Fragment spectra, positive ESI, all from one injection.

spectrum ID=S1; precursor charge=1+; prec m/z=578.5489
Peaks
- 560.537,9
- 280.262,8
- 276.266,6
- 262.253,100 C18H32N+
- 95.086,16 C7H11+
- 93.070,10 C7H9+
- 83.086,14 C6H11+
- 82.066,19 C5H8N+
- 81.070,17 C6H9+
- 79.055,5 C6H7+
- 71.086,13 C5H11+
- 69.070,10 C5H9+
- 67.055,18 C5H7+
- 66.905,5
- 57.071,21 C4H9+
- 55.055,18 C4H7+
-> Likely the lipid Cer 37:2;O2 (C37H71NO3, [M+H]+). (p = 0.72). RT 255 s.

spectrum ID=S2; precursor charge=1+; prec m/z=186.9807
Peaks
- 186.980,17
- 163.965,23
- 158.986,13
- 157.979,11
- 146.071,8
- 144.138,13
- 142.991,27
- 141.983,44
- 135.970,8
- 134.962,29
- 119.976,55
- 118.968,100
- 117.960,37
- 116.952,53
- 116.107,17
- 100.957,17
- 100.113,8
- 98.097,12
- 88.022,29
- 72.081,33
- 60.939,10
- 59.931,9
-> Reads as inorganic or metal-containing ion. (p = 0.80). RT 271 s.

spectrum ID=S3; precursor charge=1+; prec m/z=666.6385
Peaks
- 666.637,21 C42H84NO4+ (precursor)
- 648.628,95 C42H82NO3+ (H2O lost)
- 648.528,9
- 610.396,7
- 553.335,9
- 318.301,13 C18H40NO3+
- 300.290,19 C18H38NO2+
- 282.280,29 C18H36NO+
- 264.269,28 C18H34N+
- 97.102,8 C7H13+
- 95.086,9 C7H11+
- 86.061,8 C4H8NO+
- 83.086,9 C6H11+
- 82.066,8 C5H8N+
- 81.071,15 C6H9+
- 79.055,10 C6H7+
- 69.071,10 C5H9+
- 67.055,11 C5H7+
- 60.045,100 C2H6NO+
- 57.070,13 C4H9+
- 56.050,9 C3H6N+
- 55.055,14 C4H7+
-> Tentatively the lipid Cer 42:1;O3 (C42H83NO4, [M+H]+). (p = 0.53). RT 294 s.

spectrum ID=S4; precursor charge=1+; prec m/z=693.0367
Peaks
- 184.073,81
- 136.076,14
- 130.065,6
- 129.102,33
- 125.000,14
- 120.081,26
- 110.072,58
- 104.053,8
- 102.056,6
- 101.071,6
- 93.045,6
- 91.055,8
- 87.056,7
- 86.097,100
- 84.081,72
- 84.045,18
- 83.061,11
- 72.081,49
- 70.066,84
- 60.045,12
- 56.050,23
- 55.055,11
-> Small ions: 130.065 C9H8N+, 120.081 C8H10N+, 110.072 C5H8N3+, 102.056 C4H8NO2+, 101.071 C4H9N2O+, 93.045 C5H5N2+, 91.055 C7H7+, 87.056 C3H7N2O+, 86.097 C5H12N+, 84.081 C5H10N+, 84.045 C4H6NO+, 83.061 C4H7N2+, 72.081 C4H10N+, 70.066 C4H8N+, 60.045 C2H6NO+, 56.050 C3H6N+, 55.055 C4H7+. RT 348 s.

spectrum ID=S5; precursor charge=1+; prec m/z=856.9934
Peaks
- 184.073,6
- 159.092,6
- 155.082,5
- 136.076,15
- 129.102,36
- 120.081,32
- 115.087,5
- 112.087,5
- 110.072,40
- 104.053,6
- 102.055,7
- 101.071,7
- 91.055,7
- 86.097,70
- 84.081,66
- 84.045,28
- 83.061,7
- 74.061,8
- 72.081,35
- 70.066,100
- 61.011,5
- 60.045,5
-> Small ions: 159.092 C10H11N2+, 120.081 C8H10N+, 115.087 C5H11N2O+, 110.072 C5H8N3+, 102.055 C4H8NO2+, 101.071 C4H9N2O+, 91.055 C7H7+, 86.097 C5H12N+, 84.081 C5H10N+, 84.045 C4H6NO+, 83.061 C4H7N2+, 74.061 C3H8NO+, 72.081 C4H10N+, 70.066 C4H8N+. RT 348 s.

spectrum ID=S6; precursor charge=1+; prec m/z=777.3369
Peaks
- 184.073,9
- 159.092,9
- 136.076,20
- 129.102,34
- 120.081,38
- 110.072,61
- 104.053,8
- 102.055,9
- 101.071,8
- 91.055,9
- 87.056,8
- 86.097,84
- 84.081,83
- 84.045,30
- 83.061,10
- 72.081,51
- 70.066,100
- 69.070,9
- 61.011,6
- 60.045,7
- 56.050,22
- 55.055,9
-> Small ions: 159.092 C10H11N2+, 120.081 C8H10N+, 110.072 C5H8N3+, 102.055 C4H8NO2+, 101.071 C4H9N2O+, 91.055 C7H7+, 87.056 C3H7N2O+, 86.097 C5H12N+, 84.081 C5H10N+, 84.045 C4H6NO+, 83.061 C4H7N2+, 72.081 C4H10N+, 70.066 C4H8N+, 69.070 C5H9+, 60.045 C2H6NO+, 56.050 C3H6N+, 55.055 C4H7+. RT 350 s.

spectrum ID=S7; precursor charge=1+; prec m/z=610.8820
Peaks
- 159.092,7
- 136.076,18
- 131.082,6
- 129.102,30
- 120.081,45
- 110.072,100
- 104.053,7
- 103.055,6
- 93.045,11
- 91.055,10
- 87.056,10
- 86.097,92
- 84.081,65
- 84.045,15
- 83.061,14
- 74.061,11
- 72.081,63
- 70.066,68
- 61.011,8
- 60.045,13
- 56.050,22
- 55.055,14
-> Small ions: 159.092 C10H11N2+, 131.082 C5H11N2O2+, 120.081 C8H10N+, 110.072 C5H8N3+, 103.055 C8H7+, 93.045 C5H5N2+, 91.055 C7H7+, 87.056 C3H7N2O+, 86.097 C5H12N+, 84.081 C5H10N+, 84.045 C4H6NO+, 83.061 C4H7N2+, 74.061 C3H8NO+, 72.081 C4H10N+, 70.066 C4H8N+, 60.045 C2H6NO+, 56.050 C3H6N+, 55.055 C4H7+. RT 355 s.

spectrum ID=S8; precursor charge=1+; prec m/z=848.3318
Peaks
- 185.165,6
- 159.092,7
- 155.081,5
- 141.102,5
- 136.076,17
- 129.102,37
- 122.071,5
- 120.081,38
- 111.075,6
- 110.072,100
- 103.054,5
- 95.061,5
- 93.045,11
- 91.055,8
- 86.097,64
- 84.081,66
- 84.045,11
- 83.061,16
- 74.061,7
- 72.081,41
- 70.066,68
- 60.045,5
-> Small ions: 159.092 C10H11N2+, 120.081 C8H10N+, 110.072 C5H8N3+, 93.045 C5H5N2+, 91.055 C7H7+, 86.097 C5H12N+, 84.081 C5H10N+, 84.045 C4H6NO+, 83.061 C4H7N2+, 74.061 C3H8NO+, 72.081 C4H10N+, 70.066 C4H8N+, 60.045 C2H6NO+. RT 356 s.

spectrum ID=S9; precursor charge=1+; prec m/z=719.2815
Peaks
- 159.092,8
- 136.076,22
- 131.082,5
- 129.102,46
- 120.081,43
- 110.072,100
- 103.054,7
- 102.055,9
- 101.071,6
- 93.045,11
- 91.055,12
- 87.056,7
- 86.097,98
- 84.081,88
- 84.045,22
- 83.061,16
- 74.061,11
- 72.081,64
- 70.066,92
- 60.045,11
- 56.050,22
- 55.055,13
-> Candidate ion formulas, none certain: C26H47N4O19+ (score 0.52, explains 100%). The first would be C26H46N4O19 as [M+H]+. Under C26H47N4O19+: main product ions: 159.092 C10H11N2+, 136.076 C8H10NO+, 131.082 C5H11N2O2+, 129.102 C6H13N2O+, 120.081 C8H10N+, 110.072 C5H8N3+, 103.054 C8H7+, 102.055 C4H8NO2+, 101.071 C4H9N2O+, 93.045 C5H5N2+, 91.055 C7H7+, 87.056 C3H7N2O+, 86.097 C5H12N+, 84.081 C5H10N+, 84.045 C4H6NO+, 83.061 C4H7N2+, 74.061 C3H8NO+, 72.081 C4H10N+, 70.066 C4H8N+, 60.045 C2H6NO+, 56.050 C3H6N+, 55.055 C4H7+. RT 358 s.

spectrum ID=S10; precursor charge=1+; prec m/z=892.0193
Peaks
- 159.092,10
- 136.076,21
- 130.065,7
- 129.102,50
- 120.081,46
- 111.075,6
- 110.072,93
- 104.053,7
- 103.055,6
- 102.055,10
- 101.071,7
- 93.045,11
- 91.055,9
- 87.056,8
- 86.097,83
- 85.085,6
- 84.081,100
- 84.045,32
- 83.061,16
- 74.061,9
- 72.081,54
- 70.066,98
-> Small ions: 159.092 C10H11N2+, 130.065 C9H8N+, 120.081 C8H10N+, 110.072 C5H8N3+, 103.055 C8H7+, 102.055 C4H8NO2+, 101.071 C4H9N2O+, 93.045 C5H5N2+, 91.055 C7H7+, 87.056 C3H7N2O+, 86.097 C5H12N+, 84.081 C5H10N+, 84.045 C4H6NO+, 83.061 C4H7N2+, 74.061 C3H8NO+, 72.081 C4H10N+, 70.066 C4H8N+. RT 358 s.

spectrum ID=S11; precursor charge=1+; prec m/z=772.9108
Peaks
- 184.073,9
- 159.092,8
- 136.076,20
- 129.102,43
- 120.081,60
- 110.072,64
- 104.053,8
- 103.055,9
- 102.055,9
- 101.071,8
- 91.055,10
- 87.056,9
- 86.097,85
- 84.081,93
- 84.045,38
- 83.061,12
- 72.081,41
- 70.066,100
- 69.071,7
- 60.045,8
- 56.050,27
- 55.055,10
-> Small ions: 159.092 C10H11N2+, 120.081 C8H10N+, 110.072 C5H8N3+, 103.055 C8H7+, 102.055 C4H8NO2+, 101.071 C4H9N2O+, 91.055 C7H7+, 87.056 C3H7N2O+, 86.097 C5H12N+, 84.081 C5H10N+, 84.045 C4H6NO+, 83.061 C4H7N2+, 72.081 C4H10N+, 70.066 C4H8N+, 69.071 C5H9+, 60.045 C2H6NO+, 56.050 C3H6N+, 55.055 C4H7+. RT 358 s.

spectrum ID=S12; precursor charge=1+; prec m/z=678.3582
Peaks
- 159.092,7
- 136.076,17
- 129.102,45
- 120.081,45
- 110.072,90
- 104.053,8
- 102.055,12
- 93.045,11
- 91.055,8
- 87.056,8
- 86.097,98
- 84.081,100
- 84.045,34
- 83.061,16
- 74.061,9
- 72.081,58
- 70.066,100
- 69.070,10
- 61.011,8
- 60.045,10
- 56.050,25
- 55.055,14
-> Small ions: 159.092 C10H11N2+, 120.081 C8H10N+, 110.072 C5H8N3+, 102.055 C4H8NO2+, 93.045 C5H5N2+, 91.055 C7H7+, 87.056 C3H7N2O+, 86.097 C5H12N+, 84.081 C5H10N+, 84.045 C4H6NO+, 83.061 C4H7N2+, 74.061 C3H8NO+, 72.081 C4H10N+, 70.066 C4H8N+, 69.070 C5H9+, 60.045 C2H6NO+, 56.050 C3H6N+, 55.055 C4H7+. RT 358 s.

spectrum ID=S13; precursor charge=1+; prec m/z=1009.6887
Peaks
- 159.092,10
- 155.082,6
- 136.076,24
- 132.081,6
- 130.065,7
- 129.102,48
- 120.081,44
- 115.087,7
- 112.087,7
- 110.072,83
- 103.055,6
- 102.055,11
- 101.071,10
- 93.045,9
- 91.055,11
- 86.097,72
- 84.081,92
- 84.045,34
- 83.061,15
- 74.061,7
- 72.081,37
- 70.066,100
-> Small ions: 159.092 C10H11N2+, 132.081 C9H10N+, 130.065 C9H8N+, 120.081 C8H10N+, 115.087 C5H11N2O+, 112.087 C5H10N3+, 110.072 C5H8N3+, 103.055 C8H7+, 102.055 C4H8NO2+, 101.071 C4H9N2O+, 93.045 C5H5N2+, 91.055 C7H7+, 86.097 C5H12N+, 84.081 C5H10N+, 84.045 C4H6NO+, 83.061 C4H7N2+, 74.061 C3H8NO+, 72.081 C4H10N+, 70.066 C4H8N+. RT 359 s.

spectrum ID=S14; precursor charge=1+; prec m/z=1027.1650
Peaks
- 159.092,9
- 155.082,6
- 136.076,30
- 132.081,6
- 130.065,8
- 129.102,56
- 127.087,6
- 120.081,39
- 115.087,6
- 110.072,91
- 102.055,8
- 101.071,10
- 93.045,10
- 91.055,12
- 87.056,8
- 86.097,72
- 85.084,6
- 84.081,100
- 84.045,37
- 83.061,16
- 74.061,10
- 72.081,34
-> Small ions: 159.092 C10H11N2+, 132.081 C9H10N+, 130.065 C9H8N+, 120.081 C8H10N+, 115.087 C5H11N2O+, 110.072 C5H8N3+, 102.055 C4H8NO2+, 101.071 C4H9N2O+, 93.045 C5H5N2+, 91.055 C7H7+, 87.056 C3H7N2O+, 86.097 C5H12N+, 84.081 C5H10N+, 84.045 C4H6NO+, 83.061 C4H7N2+, 74.061 C3H8NO+, 72.081 C4H10N+. RT 360 s.

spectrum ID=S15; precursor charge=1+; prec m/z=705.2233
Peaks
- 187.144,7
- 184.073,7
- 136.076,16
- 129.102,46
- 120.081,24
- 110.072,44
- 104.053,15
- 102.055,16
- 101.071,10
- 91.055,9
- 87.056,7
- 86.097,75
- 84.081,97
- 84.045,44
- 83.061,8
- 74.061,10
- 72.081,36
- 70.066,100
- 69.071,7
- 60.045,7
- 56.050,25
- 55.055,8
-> Small ions: 120.081 C8H10N+, 110.072 C5H8N3+, 102.055 C4H8NO2+, 101.071 C4H9N2O+, 91.055 C7H7+, 87.056 C3H7N2O+, 86.097 C5H12N+, 84.081 C5H10N+, 84.045 C4H6NO+, 83.061 C4H7N2+, 74.061 C3H8NO+, 72.081 C4H10N+, 70.066 C4H8N+, 69.071 C5H9+, 60.045 C2H6NO+, 56.050 C3H6N+, 55.055 C4H7+. RT 361 s.

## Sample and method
Species: Golden Syrian hamster
Mass spectrometer: Q Exactive Plus
Study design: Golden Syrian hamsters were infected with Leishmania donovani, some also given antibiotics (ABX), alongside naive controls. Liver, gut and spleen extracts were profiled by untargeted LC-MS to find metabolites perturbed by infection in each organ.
Treatment: antibiotics
Material: gut
Method: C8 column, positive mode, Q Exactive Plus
Health: infected with Leishmania donovani
Dataset: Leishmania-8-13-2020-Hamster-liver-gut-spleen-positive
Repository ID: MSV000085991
